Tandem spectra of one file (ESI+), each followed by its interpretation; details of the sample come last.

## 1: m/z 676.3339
56.0500  22 <C3H6N+>
86.0965  49 <C5H12N+>
104.0528  100 <C4H10NS+>
201.0691  24
226.0823  18
229.0643  26
244.0926  34
246.0905  71
357.1768  21
375.1334  56
Annotation: C28H50N7O10S+; most likely C28H49N7O10S as [M+H]+. No structure assigned. Class: Carboxylic acids and derivatives. RT 2.4 min.

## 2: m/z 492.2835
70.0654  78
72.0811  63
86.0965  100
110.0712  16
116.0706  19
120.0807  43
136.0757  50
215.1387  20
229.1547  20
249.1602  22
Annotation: Low-mass fragments fit 116.0706 C5H10NO2+, 86.0965 C5H12N+, 72.0811 C4H10N+, 70.0654 C4H8N+. Possible markers: 86.0965 (leucine or isoleucine immonium), 70.0654 (proline immonium). No confident formula. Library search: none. RT 2.5 min.

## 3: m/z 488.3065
70.0655  45 <C4H8N+>
72.0811  21 <C4H10N+>
86.0965  100 <C5H12N+>
116.0706  10 <C5H10NO2+>
120.0809  14
129.1022  17 <C6H13N2O+>
200.1394  11 <C9H18N3O2+>
201.1232  16 <C9H17N2O3+>
215.1393  11 <C10H19N2O3+>
243.1334  13 <C11H19N2O4+>
Annotation: Best ion formula, uncertain: C22H42N5O7+. This ion alone may not settle the call. RT 2.5 min.

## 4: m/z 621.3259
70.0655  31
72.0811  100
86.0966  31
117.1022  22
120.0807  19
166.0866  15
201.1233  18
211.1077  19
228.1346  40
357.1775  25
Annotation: Low-mass fragments fit 117.1022 C5H13N2O+, 86.0966 C5H12N+, 72.0811 C4H10N+, 70.0655 C4H8N+. Possible markers: 86.0966 (leucine or isoleucine immonium), 70.0655 (proline immonium). No confident formula. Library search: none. RT 2.3 min.

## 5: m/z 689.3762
70.0655  64 <C4H8N+>
72.0811  63 <C4H10N+>
84.0444  14 <C4H6NO+>
86.0965  100 <C5H12N+>
120.0810  18
136.0757  13 <C8H10NO+>
215.1392  13 <C10H19N2O3+>
227.0666  13
245.0773  43
344.1471  19
Annotation: Best ion formula, uncertain: C30H53N6O12+. RT 2.5 min.

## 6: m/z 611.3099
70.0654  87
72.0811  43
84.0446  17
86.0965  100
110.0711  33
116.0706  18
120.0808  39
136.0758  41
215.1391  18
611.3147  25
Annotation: Low-mass fragments fit 116.0706 C5H10NO2+, 110.0711 C5H8N3+, 86.0965 C5H12N+, 84.0446 C4H6NO+, 72.0811 C4H10N+, 70.0654 C4H8N+. Possible markers: 110.0711 (histidine immonium), 86.0965 (leucine or isoleucine immonium), 84.0446 (glutamate or glutamine fragment). No confident formula. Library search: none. RT 2.5 min.

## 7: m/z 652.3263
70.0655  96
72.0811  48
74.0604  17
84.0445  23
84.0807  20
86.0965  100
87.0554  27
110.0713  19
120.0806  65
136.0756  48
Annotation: Low-mass fragments fit 87.0554 C3H7N2O+, 86.0965 C5H12N+, 84.0807 C5H10N+, 84.0445 C4H6NO+, 74.0604 C3H8NO+, 72.0811 C4H10N+, 70.0655 C4H8N+. Possible markers: 86.0965 (leucine or isoleucine immonium), 84.0807 (lysine or pipecolate immonium), 84.0445 (glutamate or glutamine fragment). No confident formula. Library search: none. RT 2.5 min.

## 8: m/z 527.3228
70.0654  100 <C4H8N+>
72.0810  20 <C4H10N+>
86.0965  78 <C5H12N+>
120.0807  18
127.0865  63 <C6H11N2O+>
155.0815  73 <C7H11N2O2+>
215.1390  48 <C10H19N2O3+>
242.1497  46 <C11H20N3O3+>
243.1330  21 <C11H19N2O4+>
260.1603  21 <C11H22N3O4+>
Annotation: C24H43N6O7+; most likely C24H42N6O7 as [M+H]+. No structure assigned. Class: Polypeptides. RT 2.5 min.

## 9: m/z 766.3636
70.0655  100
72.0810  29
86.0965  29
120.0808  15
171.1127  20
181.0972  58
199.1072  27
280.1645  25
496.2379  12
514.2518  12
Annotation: Low-mass fragments fit 86.0965 C5H12N+, 72.0810 C4H10N+, 70.0655 C4H8N+. Possible markers: 86.0965 (leucine or isoleucine immonium), 70.0655 (proline immonium). No confident formula. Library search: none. RT 2.4 min.

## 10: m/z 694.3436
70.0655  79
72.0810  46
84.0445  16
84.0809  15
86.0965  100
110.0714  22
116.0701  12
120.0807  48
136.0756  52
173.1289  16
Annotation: Low-mass fragments fit 116.0701 C5H10NO2+, 86.0965 C5H12N+, 84.0809 C5H10N+, 84.0445 C4H6NO+, 72.0810 C4H10N+, 70.0655 C4H8N+. Possible markers: 86.0965 (leucine or isoleucine immonium), 84.0809 (lysine or pipecolate immonium), 84.0445 (glutamate or glutamine fragment). No confident formula. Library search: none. RT 2.5 min.

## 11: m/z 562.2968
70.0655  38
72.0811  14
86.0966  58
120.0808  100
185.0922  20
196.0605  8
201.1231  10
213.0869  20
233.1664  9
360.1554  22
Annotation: Low-mass fragments fit 86.0966 C5H12N+, 72.0811 C4H10N+, 70.0655 C4H8N+. Possible markers: 86.0966 (leucine or isoleucine immonium), 70.0655 (proline immonium). No confident formula. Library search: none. RT 2.5 min.

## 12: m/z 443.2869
70.0655  52 <C4H8N+>
72.0811  43 <C4H10N+>
86.0965  100 <C5H12N+>
101.0709  11 <C4H9N2O+>
116.0707  34 <C5H10NO2+>
120.0809  18
187.1442  77 <C9H19N2O2+>
206.1178  61 <C12H16NO2+>
215.1393  64 <C10H19N2O3+>
229.1548  47 <C11H21N2O3+>
Annotation: C21H39N4O6+; most likely C21H38N4O6 as [M+H]+. No structure assigned. RT 2.4 min.

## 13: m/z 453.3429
70.0655  49 <C4H8N+>
72.0811  44 <C4H10N+>
86.0965  80 <C5H12N+>
114.0914  50 <C6H12NO+>
120.0807  43
204.1021  34 <C12H14NO2+>
209.1648  52 <C12H21N2O+>
322.2487  47 <C18H32N3O2+>
435.3328  66 <C24H43N4O3+>
453.3434  100 <C24H45N4O4+ (precursor)>
Annotation: Best ion formula, uncertain: C24H45N4O4+. RT 2.4 min.

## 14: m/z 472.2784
70.0655  26 <C4H8N+>
72.0811  100 <C4H10N+>
86.0966  54 <C5H12N+>
137.0597  19 <C8H9O2+>
205.1336  13 <C12H17N2O+>
206.1178  81 <C12H16NO2+>
235.1445  16 <C13H19N2O2+>
236.1282  88 <C13H18NO3+>
237.1319  12
472.2806  86 <C26H38N3O5+ (precursor)>
Annotation: C26H38N3O5+; most likely C26H37N3O5 as [M+H]+. No structure assigned. Class: Phenols. This scan alone may not settle the call. RT 2.4 min.
Chance of each structure for C26H37N3O5 [M+H]+: COc1cc(CCC(=O)NCCCN(CCCCN)C(=O)CCc2ccc(O)cc2)ccc1O (in silico), p=10%; COc1cc(CCC(=O)N(CCCCN)CCCNC(=O)CCc2ccc(O)cc2)ccc1O (in silico), p=4%; none of these, p=86%

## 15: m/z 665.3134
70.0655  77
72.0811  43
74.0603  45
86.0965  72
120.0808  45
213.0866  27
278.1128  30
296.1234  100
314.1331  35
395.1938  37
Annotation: Low-mass fragments fit 86.0965 C5H12N+, 74.0603 C3H8NO+, 72.0811 C4H10N+, 70.0655 C4H8N+. Possible markers: 86.0965 (leucine or isoleucine immonium), 70.0655 (proline immonium). No confident formula. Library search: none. RT 2.4 min.

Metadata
Organism or sample type: Mus musculus
MS platform: Q Exactive
This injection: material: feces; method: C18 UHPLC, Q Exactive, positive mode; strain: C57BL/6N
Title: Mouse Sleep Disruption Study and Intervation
